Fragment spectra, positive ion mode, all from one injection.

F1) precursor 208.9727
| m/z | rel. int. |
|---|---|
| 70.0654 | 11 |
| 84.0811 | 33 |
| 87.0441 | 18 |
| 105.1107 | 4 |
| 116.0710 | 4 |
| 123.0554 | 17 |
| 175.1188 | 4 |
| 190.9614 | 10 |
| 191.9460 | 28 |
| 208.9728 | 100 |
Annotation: Reads as inorganic or metal-containing ion. This scan alone may not settle the call. Retention 1.1 min.

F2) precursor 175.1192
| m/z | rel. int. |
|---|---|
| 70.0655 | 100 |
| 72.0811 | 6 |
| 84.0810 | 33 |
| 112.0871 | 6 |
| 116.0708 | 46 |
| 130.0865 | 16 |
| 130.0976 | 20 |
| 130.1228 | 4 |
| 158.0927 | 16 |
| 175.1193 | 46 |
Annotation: Likely Arginine, NC(N)=NCCCC(N)C(=O)O (C6H14N4O2, [M+H]+). Retention 0.9 min.
Candidates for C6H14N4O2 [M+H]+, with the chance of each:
  0.81 Arginine, NC(N)=NCCCC(N)C(=O)O
  0.19 something else
Fragment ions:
  175.1193 C6H15N4O2+ (precursor)
  158.0927 C6H12N3O2+
  130.0976 C5H12N3O+
  116.0708 C5H10NO2+ from *CCCC(N)C(=O)O
  112.0871 C5H10N3+
  84.0810 C5H10N+
  72.0811 C4H10N+
  70.0655 C4H8N+

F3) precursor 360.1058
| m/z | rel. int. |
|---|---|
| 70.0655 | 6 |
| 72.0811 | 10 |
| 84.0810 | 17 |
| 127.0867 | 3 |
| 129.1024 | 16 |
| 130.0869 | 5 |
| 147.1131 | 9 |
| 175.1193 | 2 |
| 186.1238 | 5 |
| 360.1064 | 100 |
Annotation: Ion formula probably C13H23KNO8+. Another ion of the same compound would help confirm this. Retention 1.0 min.

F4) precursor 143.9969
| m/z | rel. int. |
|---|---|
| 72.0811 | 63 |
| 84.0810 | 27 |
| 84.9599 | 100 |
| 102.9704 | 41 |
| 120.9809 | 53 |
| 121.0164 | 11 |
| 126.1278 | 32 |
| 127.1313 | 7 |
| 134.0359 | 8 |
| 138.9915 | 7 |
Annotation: Probably not a sample metabolite as such: calcium adduct ion, CaC4H5N2Na+. This scan alone may not settle the call. Retention 0.9 min.

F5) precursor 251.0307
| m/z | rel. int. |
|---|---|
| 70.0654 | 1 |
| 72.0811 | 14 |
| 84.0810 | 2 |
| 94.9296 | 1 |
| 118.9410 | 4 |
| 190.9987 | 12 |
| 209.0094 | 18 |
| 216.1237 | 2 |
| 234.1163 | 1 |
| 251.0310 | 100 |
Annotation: Tentative formulas, best first: C11H11N2OS2+ (score 0.79, explains 64%). If right, neutral C11H10N2OS2, [M+H]+. Assuming C11H11N2OS2+: fragments: 209.0094 C10H9OS2+, 190.9987 C10H7S2+. Retention 1.0 min.

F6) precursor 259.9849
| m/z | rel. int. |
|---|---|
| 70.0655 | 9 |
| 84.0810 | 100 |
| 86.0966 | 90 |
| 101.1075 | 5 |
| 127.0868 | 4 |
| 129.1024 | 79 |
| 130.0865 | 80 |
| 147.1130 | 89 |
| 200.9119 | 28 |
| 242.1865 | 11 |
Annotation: Losses from the precursor: C3H9N to 200.9119. Retention 1.1 min.

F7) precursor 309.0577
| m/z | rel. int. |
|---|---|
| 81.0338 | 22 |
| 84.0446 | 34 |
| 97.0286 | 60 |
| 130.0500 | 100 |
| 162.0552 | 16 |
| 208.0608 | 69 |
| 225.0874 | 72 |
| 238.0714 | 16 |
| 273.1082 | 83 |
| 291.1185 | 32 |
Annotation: Fragments with one fitting formula: 130.0500 C5H8NO3+, 97.0286 C5H5O2+, 84.0446 C4H6NO+, 81.0338 C5H5O+. Retention 1.1 min.

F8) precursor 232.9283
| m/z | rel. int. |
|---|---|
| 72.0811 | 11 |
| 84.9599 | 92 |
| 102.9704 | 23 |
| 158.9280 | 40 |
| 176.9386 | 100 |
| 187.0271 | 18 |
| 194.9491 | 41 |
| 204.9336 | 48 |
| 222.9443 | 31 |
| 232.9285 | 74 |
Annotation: Reads as inorganic or metal-containing ion. Retention 0.9 min.

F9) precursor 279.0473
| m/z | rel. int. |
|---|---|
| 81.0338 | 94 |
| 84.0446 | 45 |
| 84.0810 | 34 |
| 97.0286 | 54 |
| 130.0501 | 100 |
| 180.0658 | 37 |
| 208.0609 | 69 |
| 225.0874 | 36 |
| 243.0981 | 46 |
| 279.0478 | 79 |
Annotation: Fragments with one fitting formula: 130.0501 C5H8NO3+, 97.0286 C5H5O2+, 84.0446 C4H6NO+, 81.0338 C5H5O+. Retention 1.1 min.

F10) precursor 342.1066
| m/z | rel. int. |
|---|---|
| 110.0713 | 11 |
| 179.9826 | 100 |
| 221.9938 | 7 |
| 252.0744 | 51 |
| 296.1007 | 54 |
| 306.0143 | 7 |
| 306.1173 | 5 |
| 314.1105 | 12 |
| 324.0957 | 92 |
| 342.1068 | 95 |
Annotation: Tentatively Nicotianamine, NC(CCNC(CCN1CCC1C(=O)O)C(=O)O)C(=O)O (C12H21N3O6, [M+K]+). Another ion of the same compound would help confirm this. Retention 1.1 min.
Fragment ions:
  342.1068 C12H21KN3O6+ (precursor)
  324.0957 C12H19KN3O5+
  314.1105 C11H21KN3O5+
  296.1007 C11H19KN3O4+
  252.0744 C9H15KN3O3+
  179.9826 C6H5KO4+•
  110.0713 C5H8N3+

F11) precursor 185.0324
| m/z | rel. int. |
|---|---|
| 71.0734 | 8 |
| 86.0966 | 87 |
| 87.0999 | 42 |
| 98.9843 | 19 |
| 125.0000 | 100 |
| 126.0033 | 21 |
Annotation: Ion formula probably C5H10KN2O3+. Another ion of the same compound would help confirm this. Retention 1.1 min.

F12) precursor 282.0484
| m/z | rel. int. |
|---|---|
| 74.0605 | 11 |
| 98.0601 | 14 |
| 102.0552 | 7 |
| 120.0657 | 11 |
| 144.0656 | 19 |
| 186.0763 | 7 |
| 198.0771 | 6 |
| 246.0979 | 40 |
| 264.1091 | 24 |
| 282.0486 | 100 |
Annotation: Fragments with one fitting formula: 144.0656 C6H10NO3+, 120.0657 C4H10NO3+, 102.0552 C4H8NO2+, 98.0601 C5H8NO+, 74.0605 C3H8NO+. Retention 1.1 min.

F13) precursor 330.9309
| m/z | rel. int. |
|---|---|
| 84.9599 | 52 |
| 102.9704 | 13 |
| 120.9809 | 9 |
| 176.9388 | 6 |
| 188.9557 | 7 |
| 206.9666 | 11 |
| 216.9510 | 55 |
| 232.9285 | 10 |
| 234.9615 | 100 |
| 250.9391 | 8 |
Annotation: Reads as inorganic or metal-containing ion. Retention 0.9 min.

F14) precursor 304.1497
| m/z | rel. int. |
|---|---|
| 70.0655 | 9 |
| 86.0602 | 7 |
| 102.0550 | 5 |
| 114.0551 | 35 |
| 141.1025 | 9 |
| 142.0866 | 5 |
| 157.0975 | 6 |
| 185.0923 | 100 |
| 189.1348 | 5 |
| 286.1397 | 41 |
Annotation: Likely Nicotianamine, NC(CCNC(CCN1CCC1C(=O)O)C(=O)O)C(=O)O (C12H21N3O6, [M+H]+). Retention 1.1 min.
Candidates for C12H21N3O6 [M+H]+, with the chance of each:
  0.75 Nicotianamine, NC(CCNC(CCN1CCC1C(=O)O)C(=O)O)C(=O)O
  0.25 something else
Fragment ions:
  286.1397 C12H20N3O5+
  185.0923 C8H13N2O3+
  157.0975 C7H13N2O2+
  142.0866 C7H12NO2+
  141.1025 C7H13N2O+
  114.0551 C5H8NO2+ from *CN1CCC1C(=O)O
  102.0550 C4H8NO2+
  86.0602 C4H8NO+
  70.0655 C4H8N+

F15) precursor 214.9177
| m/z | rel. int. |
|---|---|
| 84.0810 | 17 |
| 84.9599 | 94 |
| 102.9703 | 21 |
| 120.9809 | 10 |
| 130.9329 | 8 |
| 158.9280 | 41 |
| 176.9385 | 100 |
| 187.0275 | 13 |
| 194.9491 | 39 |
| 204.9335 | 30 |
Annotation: Reads as inorganic or metal-containing ion. Retention 0.9 min.

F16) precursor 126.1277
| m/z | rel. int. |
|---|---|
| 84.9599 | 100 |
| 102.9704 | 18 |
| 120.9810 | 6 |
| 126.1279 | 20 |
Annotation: Ion formula probably C8H16N+. This spectrum alone may not be enough to confirm it. Much of the strong signal is not assigned to this ion. Retention 0.9 min.

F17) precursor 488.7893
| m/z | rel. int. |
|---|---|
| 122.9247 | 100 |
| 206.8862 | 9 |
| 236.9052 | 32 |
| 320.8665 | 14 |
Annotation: Reads as inorganic or metal-containing ion. Retention 0.9 min.

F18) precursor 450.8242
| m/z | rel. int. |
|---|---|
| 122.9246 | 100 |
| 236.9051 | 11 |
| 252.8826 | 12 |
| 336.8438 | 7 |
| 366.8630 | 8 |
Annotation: Reads as inorganic or metal-containing ion. Retention 0.9 min.

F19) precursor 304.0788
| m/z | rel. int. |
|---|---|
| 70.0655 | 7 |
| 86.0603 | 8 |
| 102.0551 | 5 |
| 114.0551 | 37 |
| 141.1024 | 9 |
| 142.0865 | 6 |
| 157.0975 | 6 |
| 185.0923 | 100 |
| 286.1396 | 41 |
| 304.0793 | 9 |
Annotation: Ion formula probably C10H19KNO7+. Another ion of the same compound would help confirm this. Retention 1.0 min.

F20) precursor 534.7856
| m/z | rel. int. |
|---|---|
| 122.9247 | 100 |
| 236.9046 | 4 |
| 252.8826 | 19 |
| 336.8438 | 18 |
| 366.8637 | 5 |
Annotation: Reads as inorganic or metal-containing ion. Retention 1.0 min.

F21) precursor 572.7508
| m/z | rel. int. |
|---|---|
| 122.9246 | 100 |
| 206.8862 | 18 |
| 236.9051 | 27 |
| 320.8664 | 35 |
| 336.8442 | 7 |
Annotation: Reads as inorganic or metal-containing ion. Retention 1.0 min.

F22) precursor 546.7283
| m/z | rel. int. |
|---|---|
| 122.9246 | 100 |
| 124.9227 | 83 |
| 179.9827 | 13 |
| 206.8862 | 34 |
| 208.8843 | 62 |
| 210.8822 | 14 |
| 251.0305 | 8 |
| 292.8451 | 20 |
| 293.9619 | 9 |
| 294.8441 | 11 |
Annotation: Reads as inorganic or metal-containing ion. Retention 1.0 min.

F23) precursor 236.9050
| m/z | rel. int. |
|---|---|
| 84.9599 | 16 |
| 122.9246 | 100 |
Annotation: Reads as inorganic or metal-containing ion. This scan alone may not settle the call. Retention 0.9 min.

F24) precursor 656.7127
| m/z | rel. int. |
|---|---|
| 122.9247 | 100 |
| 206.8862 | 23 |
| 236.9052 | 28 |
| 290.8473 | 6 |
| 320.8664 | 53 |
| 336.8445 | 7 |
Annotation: Reads as inorganic or metal-containing ion. Retention 1.0 min.

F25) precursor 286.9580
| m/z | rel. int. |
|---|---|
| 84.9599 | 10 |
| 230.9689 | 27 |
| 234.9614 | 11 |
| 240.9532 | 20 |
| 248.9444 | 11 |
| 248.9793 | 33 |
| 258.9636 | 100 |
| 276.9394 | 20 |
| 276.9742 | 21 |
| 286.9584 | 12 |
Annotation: Reads as inorganic or metal-containing ion. Retention 0.9 min.

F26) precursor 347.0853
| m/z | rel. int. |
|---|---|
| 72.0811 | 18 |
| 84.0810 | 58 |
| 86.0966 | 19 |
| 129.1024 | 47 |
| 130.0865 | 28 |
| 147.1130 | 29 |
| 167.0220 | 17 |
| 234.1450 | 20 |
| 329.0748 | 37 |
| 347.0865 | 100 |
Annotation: [M+K]+ of C11H20N2O8; a weak lead is NC(=O)CCC(NCC(=O)C(O)C(O)C(O)CO)C(=O)O or something close to it. Another ion of the same compound would help confirm this. Retention 1.1 min.
Fragment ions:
  347.0865 C11H20KN2O8+ (precursor)
  329.0748 C11H18KN2O7+
  167.0220 C5H8KN2O2+
  147.1130 C6H15N2O2+
  130.0865 C6H12NO2+
  129.1024 C6H13N2O+
  86.0966 C5H12N+
  84.0810 C5H10N+
  72.0811 C4H10N+

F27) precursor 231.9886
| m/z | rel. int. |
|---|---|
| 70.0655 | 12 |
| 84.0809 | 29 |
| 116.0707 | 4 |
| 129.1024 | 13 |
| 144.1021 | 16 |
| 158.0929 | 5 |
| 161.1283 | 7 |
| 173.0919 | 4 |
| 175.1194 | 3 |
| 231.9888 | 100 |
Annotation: No confident match or formula. Retention 1.0 min.

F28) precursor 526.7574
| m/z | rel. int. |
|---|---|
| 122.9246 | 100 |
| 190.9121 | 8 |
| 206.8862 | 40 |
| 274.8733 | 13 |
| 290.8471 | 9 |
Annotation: Reads as inorganic or metal-containing ion. Retention 1.0 min.

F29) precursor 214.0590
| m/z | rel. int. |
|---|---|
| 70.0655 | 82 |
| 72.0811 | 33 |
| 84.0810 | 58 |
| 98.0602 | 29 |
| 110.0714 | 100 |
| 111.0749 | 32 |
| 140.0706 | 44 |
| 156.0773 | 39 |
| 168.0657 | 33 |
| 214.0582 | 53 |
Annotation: Ion C6H13KN3O3+, likely [M+K]+ of C6H13N3O3; structure open. This scan alone may not settle the call. Retention 1.1 min.
Candidates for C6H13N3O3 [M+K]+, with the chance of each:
  0.31 Citrulline, NC(=O)NCCCC(N)C(=O)O
  0.69 something else
Fragment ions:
  214.0582 C6H13KN3O3+ (precursor)
  156.0773 C6H10N3O2+
  110.0714 C5H8N3+
  98.0602 C5H8NO+
  84.0810 C5H10N+
  72.0811 C4H10N+
  70.0655 C4H8N+

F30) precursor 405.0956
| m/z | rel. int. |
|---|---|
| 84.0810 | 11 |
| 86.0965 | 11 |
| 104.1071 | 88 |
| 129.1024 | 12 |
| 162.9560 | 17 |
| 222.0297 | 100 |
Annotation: Fragments with one fitting formula: 129.1024 C6H13N2O+, 104.1071 C5H14NO+, 86.0965 C5H12N+, 84.0810 C5H10N+. Retention 1.1 min.

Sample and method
Source: Solanum lycopersicum
MS platform: Q Exactive
Preparation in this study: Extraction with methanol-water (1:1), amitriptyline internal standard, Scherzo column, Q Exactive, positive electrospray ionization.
Sample metadata: extract: methanol-water (1:1); material: Skin; method: Scherzo column, positive ESI, Q Exactive
Dataset: Tomato Endophyte Positive Mode
Repository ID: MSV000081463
